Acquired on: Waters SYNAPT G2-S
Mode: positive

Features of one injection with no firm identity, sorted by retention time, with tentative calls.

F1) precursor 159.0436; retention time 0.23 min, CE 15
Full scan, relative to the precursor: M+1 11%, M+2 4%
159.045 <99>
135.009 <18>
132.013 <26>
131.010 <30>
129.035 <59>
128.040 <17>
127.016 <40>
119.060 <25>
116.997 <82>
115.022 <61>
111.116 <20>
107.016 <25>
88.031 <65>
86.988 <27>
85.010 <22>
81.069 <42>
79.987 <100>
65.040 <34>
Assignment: Mass differences fit CH4O to 127.016, C3H6 to 116.997.

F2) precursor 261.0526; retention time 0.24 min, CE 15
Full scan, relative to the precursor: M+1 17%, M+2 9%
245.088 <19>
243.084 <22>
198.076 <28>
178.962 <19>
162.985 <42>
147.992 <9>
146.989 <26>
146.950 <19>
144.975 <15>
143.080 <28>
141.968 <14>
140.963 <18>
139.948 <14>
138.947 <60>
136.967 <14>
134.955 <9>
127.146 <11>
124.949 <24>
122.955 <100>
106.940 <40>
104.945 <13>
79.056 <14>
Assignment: No annotation.

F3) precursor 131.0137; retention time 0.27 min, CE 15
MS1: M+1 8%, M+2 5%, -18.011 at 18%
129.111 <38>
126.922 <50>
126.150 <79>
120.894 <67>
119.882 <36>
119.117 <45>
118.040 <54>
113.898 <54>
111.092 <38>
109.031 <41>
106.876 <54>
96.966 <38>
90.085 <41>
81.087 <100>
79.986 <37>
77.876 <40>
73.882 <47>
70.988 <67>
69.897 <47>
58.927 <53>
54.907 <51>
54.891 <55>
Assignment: No annotation.

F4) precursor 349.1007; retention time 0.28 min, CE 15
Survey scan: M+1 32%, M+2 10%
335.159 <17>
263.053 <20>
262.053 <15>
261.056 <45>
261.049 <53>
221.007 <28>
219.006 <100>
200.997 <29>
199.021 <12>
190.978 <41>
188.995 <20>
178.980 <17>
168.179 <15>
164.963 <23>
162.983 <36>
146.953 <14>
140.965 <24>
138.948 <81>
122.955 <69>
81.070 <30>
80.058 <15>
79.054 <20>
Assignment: No annotation.

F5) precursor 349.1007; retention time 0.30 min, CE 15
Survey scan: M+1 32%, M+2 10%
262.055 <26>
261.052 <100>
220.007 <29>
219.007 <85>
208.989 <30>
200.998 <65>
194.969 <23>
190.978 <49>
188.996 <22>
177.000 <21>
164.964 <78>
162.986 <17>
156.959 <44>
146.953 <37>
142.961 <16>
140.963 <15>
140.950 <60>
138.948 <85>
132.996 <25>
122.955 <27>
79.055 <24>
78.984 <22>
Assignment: Unassigned.

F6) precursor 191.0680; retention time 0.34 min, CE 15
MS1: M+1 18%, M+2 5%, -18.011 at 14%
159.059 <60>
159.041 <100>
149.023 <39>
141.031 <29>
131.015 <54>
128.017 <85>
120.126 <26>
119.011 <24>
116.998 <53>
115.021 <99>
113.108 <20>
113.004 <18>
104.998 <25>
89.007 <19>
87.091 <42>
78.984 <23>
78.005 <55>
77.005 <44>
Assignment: Mass differences fit CH4O to 159.041.

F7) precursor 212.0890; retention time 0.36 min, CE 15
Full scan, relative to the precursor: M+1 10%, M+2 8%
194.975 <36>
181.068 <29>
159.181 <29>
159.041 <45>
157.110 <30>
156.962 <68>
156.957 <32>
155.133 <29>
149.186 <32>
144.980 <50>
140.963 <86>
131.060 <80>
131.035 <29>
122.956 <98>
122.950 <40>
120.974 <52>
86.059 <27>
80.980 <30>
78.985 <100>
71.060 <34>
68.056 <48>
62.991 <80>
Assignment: Unknown.

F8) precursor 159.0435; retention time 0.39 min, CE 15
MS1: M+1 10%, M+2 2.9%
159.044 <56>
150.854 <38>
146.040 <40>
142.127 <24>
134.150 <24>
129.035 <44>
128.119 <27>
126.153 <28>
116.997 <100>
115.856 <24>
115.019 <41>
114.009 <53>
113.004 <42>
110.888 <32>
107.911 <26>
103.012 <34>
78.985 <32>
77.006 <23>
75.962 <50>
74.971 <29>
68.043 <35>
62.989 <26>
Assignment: Mass differences fit C3H6 to 116.997.

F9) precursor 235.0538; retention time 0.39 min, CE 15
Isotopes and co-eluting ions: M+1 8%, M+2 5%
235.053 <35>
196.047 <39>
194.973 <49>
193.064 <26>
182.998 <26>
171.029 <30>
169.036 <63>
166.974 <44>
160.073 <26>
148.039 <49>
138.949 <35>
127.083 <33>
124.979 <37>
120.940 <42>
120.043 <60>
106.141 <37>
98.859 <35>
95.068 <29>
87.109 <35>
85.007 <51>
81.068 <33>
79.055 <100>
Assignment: Unknown.

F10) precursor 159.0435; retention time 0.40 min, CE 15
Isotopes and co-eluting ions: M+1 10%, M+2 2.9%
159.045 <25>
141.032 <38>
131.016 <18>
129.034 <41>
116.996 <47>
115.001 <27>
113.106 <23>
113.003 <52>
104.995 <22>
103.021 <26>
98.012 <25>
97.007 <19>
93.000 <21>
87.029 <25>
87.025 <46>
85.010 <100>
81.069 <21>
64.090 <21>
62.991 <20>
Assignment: Mass differences fit H2O to 141.032, CH2O to 129.034, C3H6 to 116.996.

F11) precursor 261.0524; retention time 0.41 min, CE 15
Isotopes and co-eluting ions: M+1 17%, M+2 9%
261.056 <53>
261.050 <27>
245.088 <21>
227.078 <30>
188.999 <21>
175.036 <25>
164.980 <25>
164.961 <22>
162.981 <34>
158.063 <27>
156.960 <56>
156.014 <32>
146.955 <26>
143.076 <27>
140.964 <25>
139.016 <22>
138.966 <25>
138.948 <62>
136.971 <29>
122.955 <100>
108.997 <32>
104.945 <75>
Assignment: Unknown.

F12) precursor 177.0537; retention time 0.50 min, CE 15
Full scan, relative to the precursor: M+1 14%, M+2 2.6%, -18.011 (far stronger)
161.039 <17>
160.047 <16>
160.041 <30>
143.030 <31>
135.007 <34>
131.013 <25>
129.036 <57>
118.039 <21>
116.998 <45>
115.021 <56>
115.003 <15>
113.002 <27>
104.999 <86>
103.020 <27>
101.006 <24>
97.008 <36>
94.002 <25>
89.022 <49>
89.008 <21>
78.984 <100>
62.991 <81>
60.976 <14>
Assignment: Mass differences fit C3H6 to 135.007, C2H6O to 131.013.

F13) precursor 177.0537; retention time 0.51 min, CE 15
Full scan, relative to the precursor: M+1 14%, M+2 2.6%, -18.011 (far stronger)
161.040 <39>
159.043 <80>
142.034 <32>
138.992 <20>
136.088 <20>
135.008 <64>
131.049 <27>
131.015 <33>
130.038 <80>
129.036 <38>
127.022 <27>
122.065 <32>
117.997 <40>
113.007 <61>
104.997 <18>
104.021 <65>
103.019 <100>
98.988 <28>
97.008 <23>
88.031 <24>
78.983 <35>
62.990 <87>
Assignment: Mass differences fit H2O to 159.043, CH2O2 to 131.049.

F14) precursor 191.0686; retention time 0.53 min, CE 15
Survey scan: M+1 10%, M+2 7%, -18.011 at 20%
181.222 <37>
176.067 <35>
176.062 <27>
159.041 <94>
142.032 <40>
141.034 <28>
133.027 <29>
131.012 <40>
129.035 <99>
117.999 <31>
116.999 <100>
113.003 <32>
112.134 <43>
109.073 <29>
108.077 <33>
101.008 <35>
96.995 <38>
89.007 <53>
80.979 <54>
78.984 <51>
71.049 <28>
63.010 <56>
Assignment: Mass differences fit CH4O to 159.041.

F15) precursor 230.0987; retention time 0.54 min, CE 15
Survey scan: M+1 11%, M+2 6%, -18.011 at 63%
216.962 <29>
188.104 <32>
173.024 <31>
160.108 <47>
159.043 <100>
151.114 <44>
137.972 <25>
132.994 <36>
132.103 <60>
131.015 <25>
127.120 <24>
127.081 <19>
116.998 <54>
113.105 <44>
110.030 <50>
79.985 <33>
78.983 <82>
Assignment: Unassigned.

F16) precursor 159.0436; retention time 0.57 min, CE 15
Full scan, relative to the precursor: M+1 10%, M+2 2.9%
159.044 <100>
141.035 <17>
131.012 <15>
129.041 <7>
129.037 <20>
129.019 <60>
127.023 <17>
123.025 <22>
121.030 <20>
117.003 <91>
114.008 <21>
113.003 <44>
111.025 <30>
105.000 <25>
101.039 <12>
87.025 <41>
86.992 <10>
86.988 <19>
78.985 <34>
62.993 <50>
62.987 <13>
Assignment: Mass differences fit C2H4 to 131.012, C2H6O to 113.003.

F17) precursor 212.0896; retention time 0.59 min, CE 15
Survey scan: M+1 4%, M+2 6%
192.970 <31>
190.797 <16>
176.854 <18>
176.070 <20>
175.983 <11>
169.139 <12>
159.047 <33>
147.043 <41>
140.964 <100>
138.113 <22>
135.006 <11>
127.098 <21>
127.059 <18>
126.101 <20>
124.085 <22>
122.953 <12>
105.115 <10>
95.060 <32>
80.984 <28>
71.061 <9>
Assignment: No confident match or formula.

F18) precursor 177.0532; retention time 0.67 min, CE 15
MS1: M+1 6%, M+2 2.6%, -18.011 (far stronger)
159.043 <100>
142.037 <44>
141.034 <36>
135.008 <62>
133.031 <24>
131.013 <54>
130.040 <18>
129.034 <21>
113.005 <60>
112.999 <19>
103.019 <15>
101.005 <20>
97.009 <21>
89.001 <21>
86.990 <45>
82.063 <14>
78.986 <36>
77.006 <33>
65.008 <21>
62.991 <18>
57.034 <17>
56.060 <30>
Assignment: Mass differences fit H2O to 159.043.

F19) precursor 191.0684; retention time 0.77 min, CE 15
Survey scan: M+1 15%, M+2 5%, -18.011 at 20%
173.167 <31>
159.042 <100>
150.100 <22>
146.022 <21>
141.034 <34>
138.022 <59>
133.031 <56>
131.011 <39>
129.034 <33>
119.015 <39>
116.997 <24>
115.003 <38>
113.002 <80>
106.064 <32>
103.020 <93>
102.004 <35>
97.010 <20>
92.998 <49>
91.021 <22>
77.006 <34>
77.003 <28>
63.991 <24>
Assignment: Mass differences fit CH4O to 159.042.

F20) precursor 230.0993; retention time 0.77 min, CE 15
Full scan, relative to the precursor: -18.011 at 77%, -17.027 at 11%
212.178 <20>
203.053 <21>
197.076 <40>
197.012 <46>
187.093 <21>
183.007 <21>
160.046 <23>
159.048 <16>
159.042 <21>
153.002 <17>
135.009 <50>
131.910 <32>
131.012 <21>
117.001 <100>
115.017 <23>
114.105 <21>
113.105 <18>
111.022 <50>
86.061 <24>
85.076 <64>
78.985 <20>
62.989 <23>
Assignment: Mass differences fit HNCO to 187.093.

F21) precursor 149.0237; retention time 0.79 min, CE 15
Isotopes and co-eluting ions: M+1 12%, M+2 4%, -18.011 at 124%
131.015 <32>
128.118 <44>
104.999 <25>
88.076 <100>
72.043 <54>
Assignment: No confident match or formula.

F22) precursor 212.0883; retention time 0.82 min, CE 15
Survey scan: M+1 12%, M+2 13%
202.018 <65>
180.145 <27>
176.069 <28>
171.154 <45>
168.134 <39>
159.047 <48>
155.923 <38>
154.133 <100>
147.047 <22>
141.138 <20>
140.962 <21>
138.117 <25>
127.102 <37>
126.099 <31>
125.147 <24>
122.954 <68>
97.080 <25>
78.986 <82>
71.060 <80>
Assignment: Unassigned.
